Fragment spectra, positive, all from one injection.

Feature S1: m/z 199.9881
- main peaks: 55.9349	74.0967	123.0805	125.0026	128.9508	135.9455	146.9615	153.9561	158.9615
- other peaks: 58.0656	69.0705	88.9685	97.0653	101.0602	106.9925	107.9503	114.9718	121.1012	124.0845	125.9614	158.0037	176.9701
Reads as inorganic or metal-containing ion. Retention time: 1.8 min.

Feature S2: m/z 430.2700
- main peaks: 86.0966 [C5H12N+]	87.0445 [C4H7O2+]	89.0600	103.0395 [C4H7O3+]
- other peaks: 70.0658 [C4H8N+]	70.9149	72.0811 [C4H10N+]	101.0712 [C4H9N2O+]	133.0868	143.1192	147.0656	171.1133 [C8H15N2O2+]	187.1096	192.8571	200.1399 [C9H18N3O2+]	242.1515	363.2822	385.2097
Ion formula probably C24H36N3O4+. Retention time: 1.8 min.

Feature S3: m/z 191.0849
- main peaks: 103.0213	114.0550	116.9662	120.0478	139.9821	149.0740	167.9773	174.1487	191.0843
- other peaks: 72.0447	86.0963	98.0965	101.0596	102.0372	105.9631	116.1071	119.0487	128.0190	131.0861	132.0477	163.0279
C7H15N2O2S+; most likely C7H14N2O2S as [M+H]+. No structure assigned. Some main peaks are unassigned, so the spectrum may be mixed. Retention time: 1.8 min.

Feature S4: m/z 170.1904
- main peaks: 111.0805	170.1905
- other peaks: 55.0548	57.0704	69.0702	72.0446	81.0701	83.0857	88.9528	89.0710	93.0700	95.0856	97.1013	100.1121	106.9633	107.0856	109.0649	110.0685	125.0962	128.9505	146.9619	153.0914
C11H24N+; most likely C11H23N as [M+H]+. No structure assigned. Retention time: 1.8 min.

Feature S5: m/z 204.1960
- main peaks: 57.0703 [C4H9+ (C7H17NO2 lost)]	62.0605 [C2H8NO+ (C9H18O lost)]	123.0804	139.9826	163.9400	187.0970	204.1959 [precursor]
- other peaks: 60.0450 [C2H6NO+ (C9H20O lost)]	69.0702 [C5H9+ (C6H17NO2 lost)]	81.0702	84.0447	84.9599	105.0702	105.9346	126.0553	128.9508	135.9450	141.0914	144.1383	146.9618	169.0863	181.9512
Ion formula probably C11H26NO2+. Retention time: 1.8 min.

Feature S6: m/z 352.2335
- main peaks: 72.0811	120.0807	136.0759	159.1130	166.0861 [C9H12NO2+ (C7H22O5 lost)]	187.1082	253.1193
- other peaks: 55.0549	59.0497	60.0450	86.0968	87.0556	97.0651 [C6H9O+]	99.0443 [C5H7O2+]	101.0599 [C5H9O2+]	114.0916	123.0808	131.0706 [C6H11O3+]	132.1021	221.0920	230.2058	234.1685
Ion formula C16H34NO7+; adduct and structure open. A better scan would help confirm this. Retention time: 1.8 min.

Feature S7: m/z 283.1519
- main peaks: 89.0598 [C4H9O2+ (C9H15NaO3 lost)]	133.0858 [C6H13O3+ (C7H11NaO2 lost)]	143.0816	265.1407 [C13H22NaO4+ (H2O lost)]	283.1505 [precursor]
- other peaks: 73.0289 [C3H5O2+]	81.0703 [C6H9+]	109.0650 [C7H9O+ (C6H15NaO4 lost)]	115.9775	123.0807 [C8H11O+ (C5H13NaO4 lost)]	126.0466	126.0555	133.0777	155.8480	171.9328	187.1128 [C13H15O+ (H9NaO4 lost)]	199.1132	239.1504	247.1342	251.0868
Ion formula probably C13H24NaO5+. A better scan would help confirm this. Retention time: 1.8 min.

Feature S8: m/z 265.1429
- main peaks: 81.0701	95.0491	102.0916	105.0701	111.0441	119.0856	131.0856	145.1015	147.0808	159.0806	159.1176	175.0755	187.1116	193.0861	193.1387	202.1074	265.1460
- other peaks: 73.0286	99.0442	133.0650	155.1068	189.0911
Mass differences fit C6H10O4 to 119.0856. Fragments with one fitting formula: 159.1176 C12H15+, 155.1068 C9H15O2+, 145.1015 C11H13+, 131.0856 C10H11+, 119.0856 C9H11+, 111.0441 C6H7O2+, 105.0701 C8H9+, 102.0916 C5H12NO+, 99.0442 C5H7O2+, 95.0491 C6H7O+, 81.0701 C6H9+, 73.0286 C3H5O2+. No confident formula. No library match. Retention time: 1.9 min.

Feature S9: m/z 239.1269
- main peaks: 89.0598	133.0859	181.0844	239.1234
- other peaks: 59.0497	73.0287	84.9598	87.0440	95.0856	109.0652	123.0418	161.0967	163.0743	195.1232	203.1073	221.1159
Mass differences fit H2O to 221.1159. Tentative formulas, best first: C13H19O4+ 0.69. If right, neutral C13H18O4, [M+H]+. Under C13H19O4+: assigned ions: 161.0967 C11H13O+, 133.0859 C6H13O3+, 89.0598 C4H9O2+, 87.0440 C4H7O2+, 59.0497 C3H7O+. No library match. Retention time: 1.9 min.

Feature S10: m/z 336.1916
- main peaks: 72.0811 [C4H10N+]	120.0808 [C8H10N+]	143.1181 [C7H15N2O+ (C10H11NO3 lost)]	166.0864 [C9H12NO2+ (C8H14N2O2 lost)]	171.1132 [C8H15N2O2+ (C9H11NO2 lost)]
- other peaks: 144.1219	237.1232 [C12H17N2O3+ (C5H9NO lost)]	336.1910 [precursor]
Tentatively Ala-Val-Phe, CC(N)C(=O)NC(C(=O)NC(Cc1ccccc1)C(=O)O)C(C)C or a related isomer (C17H25N3O4, [M+H]+). Likely class: Polypeptides. Retention time: 1.9 min.
Candidates for C17H25N3O4 [M+H]+, with the chance of each: Ala-Val-Phe, CC(N)C(=O)NC(C(=O)NC(Cc1ccccc1)C(=O)O)C(C)C: 0.25 | Val-Ala-Phe, CC(NC(=O)C(N)C(C)C)C(=O)NC(Cc1ccccc1)C(=O)O: 0.07 | none of these: 0.68

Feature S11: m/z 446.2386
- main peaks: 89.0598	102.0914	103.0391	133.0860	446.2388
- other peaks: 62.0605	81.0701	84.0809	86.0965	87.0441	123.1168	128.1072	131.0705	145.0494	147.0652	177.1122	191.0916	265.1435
Tentative formulas, best first: C21H36NO9+ 0.84. Under C21H36NO9+: assigned ions: 265.1435 C15H21O4+, 191.0916 C8H15O5+, 177.1122 C8H17O4+, 147.0652 C6H11O4+, 145.0494 C6H9O4+, 133.0860 C6H13O3+, 131.0705 C6H11O3+, 123.1168 C9H15+, 103.0391 C4H7O3+, 89.0598 C4H9O2+, 87.0441 C4H7O2+, 81.0701 C6H9+. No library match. Retention time: 1.9 min.

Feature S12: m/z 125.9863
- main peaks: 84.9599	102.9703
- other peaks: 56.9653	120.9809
Probably not a sample metabolite as such: calcium adduct ion, CaC3H4NO2+. Retention time: 1.9 min.

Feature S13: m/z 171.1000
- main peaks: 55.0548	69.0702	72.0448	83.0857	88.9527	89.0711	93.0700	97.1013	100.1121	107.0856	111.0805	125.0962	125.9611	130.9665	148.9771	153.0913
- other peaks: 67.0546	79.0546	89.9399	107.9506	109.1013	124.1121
Fragments with one fitting formula: 125.0962 C8H13O+, 111.0805 C7H11O+, 109.1013 C8H13+, 107.0856 C8H11+, 97.1013 C7H13+, 93.0700 C7H9+, 83.0857 C6H11+, 79.0546 C6H7+, 69.0702 C5H9+, 67.0546 C5H7+. No confident formula. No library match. Retention time: 1.9 min.

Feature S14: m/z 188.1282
- main peaks: 55.0547 [C4H7+ (C5H11NO3 lost)]	83.0857 [C6H11+ (C3H7NO3 lost)]	93.0700 [C7H9+ (C2H9NO3 lost)]	97.1013 [C7H13+ (C2H5NO3 lost)]	107.0856 [C8H11+ (CH7NO3 lost)]	111.0805 [C7H11O+ (C2H7NO2 lost)]	125.0963 [C8H13O+ (CH5NO2 lost)]	135.0804 [C9H11O+ (2 H2O + NH3 lost)]	142.1229 [C8H16NO+ (CH2O2 lost)]	153.0912 [C9H13O2+ (H2O + NH3 lost)]	170.1178 [C9H16NO2+ (H2O lost)]	171.1018 [C9H15O3+ (NH3 lost)]
- other peaks: 67.0547 [C5H7+ (C4H11NO3 lost)]	69.0339 [C4H5O+ (C5H13NO2 lost)]	69.0703 [C5H9+ (C4H9NO3 lost)]	79.0544 [C6H7+ (C3H11NO3 lost)]	109.1012	124.1122 [C8H14N+ (CH2O2 + H2O lost)]	126.0997	152.1071 [C9H14NO+ (2 H2O lost)]	161.0716	171.1212
Tentatively 9-amino-9-oxononanoic acid, NC(=O)CCCCCCCC(=O)O (C9H17NO3, [M+H]+). Likely class: Fatty Acyls. Retention time: 1.9 min.
Candidates for C9H17NO3 [M+H]+, with the chance of each: 9-amino-9-oxononanoic acid, NC(=O)CCCCCCCC(=O)O: 0.51 | 8-amino-7-oxononanoic acid, CC(N)C(=O)CCCCCC(=O)O: 0.07 | 8-amino-2-methyl-8-oxooctanoic acid, CC(CCCCCC(N)=O)C(=O)O: 0.05 | none of these: 0.37

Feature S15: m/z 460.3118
- main peaks: 89.0598 [C4H9O2+]	133.0860 [C6H13O3+]	177.1123 [C8H17O4+]	415.2545 [C18H39O10+ (C2H7N lost)]
- other peaks: 70.0656	72.0811	86.0967	87.0442 [C4H7O2+]	103.0391	131.0702	175.0967	221.1393	327.2041	371.2281	460.3100 [precursor]
Tentatively PEG-10EO, CCOCCOCCOCCOCCOCCOCCOCCOCCOCCO (C20H42O10, [M+NH4]+). Likely class: Organooxygen compounds. Retention time: 1.9 min.
Candidates for C20H42O10 [M+NH4]+, with the chance of each: PEG-10EO, CCOCCOCCOCCOCCOCCOCCOCCOCCOCCO: 0.54 | none of these: 0.46

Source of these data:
Source given for the study: environmental samples
MS platform: Q Exactive
Preparation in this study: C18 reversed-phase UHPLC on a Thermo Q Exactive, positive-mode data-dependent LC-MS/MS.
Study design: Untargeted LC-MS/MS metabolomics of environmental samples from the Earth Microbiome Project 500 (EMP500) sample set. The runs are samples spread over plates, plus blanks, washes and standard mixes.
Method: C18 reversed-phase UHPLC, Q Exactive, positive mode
Study: EMP 500 Metabolomics
Keywords: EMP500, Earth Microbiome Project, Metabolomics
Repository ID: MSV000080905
